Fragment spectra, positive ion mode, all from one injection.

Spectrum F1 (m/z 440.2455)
440.246 [1.000] [precursor], 177.054 [0.449] [C10H9O3+], 394.241 [0.185] [C22H36NO3S+ (loss of CH2O2)], 265.154 [0.112], 133.032 [0.108] [C5H9O2S+], 145.028 [0.101] [C9H5O2+], 346.237 [0.094] [C21H32NO3+ (loss of C2H6O2S)], 308.221 [0.076] [C18H30NO3+], 95.085 [0.072] [C7H11+], 61.011 [0.061] [C2H5S+], 109.101 [0.058] [C8H13+], 133.101 [0.047] [C10H13+], 119.085 [0.044] [C9H11+], 291.194 [0.042], 147.117 [0.042] [C11H15+], 84.081 [0.041] [C5H10N+], 121.101 [0.041] [C9H13+], 81.070 [0.040] [C6H9+], 107.086 [0.040] [C8H11+], 135.116 [0.036] [C10H15+], 159.117 [0.035] [C12H15+], 93.070 [0.034] [C7H9+]
Result: Ion C23H38NO5S+, likely [M+H]+ of C23H37NO5S; structure open. Eluted at 223 s.

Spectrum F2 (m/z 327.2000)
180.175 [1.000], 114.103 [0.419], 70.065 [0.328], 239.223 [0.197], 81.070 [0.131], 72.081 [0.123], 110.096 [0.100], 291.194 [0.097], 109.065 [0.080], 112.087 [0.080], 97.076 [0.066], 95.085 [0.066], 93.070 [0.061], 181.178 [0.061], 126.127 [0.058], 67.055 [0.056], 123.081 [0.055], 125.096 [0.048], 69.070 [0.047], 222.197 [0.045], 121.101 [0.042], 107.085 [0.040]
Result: Low-mass fragments fit 126.127 C8H16N+, 123.081 C8H11O+, 114.103 C5H12N3+, 112.087 C5H10N3+, 110.096 C7H12N+, 109.065 C7H9O+, 97.076 C5H9N2+, 95.085 C7H11+, 93.070 C7H9+, 81.070 C6H9+, 72.081 C4H10N+, 70.065 C4H8N+, 67.055 C5H7+. Eluted at 224 s.

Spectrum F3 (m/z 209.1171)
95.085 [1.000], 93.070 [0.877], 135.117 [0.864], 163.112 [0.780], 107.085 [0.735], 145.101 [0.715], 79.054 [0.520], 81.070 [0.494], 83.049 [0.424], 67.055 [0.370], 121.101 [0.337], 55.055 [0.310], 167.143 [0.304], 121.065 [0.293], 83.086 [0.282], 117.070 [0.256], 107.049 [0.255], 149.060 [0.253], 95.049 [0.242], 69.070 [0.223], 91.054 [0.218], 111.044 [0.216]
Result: Mass differences fit CH2O2 to 163.112, CH2O2 + H2O to 145.101, C2H2O3 to 135.117. Low-mass fragments fit 163.112 C11H15O+, 145.101 C11H13+, 135.117 C10H15+, 121.101 C9H13+, 121.065 C8H9O+, 117.070 C9H9+, 111.044 C6H7O2+, 107.085 C8H11+, 107.049 C7H7O+, 95.085 C7H11+, 95.049 C6H7O+, 93.070 C7H9+, 91.054 C7H7+, 83.086 C6H11+, 83.049 C5H7O+, 81.070 C6H9+, 79.054 C6H7+, 69.070 C5H9+, 67.055 C5H7+, 55.055 C4H7+. Eluted at 234 s.

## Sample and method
Source given for the study: C57BL/6N
Acquired on: Q Exactive
Run details: method: C18 reverse phase, positive mode, Q Exactive; material: control food; time: post stress; extract: methanol-water (1:1); latitude and longitude as deposited: 42.06 N, 87.67 W
Title: ONR Primary - Stool
Repository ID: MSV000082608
